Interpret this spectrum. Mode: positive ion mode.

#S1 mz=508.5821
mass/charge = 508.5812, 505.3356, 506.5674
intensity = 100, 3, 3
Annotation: Best ion formula, uncertain: C35H74N+. A better scan would help confirm this. Retention 751 s.

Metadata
Source given for the study: food metagenome
Instrument: maXis
Preparation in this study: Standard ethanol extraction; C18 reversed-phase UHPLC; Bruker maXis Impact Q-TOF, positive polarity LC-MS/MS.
Sample: extract: ethanol; method: C18 RP-UHPLC, positive mode, maXis Impact; material: apple
Dataset: GFOP - Food - Plate12 fruit vegetable
Tags: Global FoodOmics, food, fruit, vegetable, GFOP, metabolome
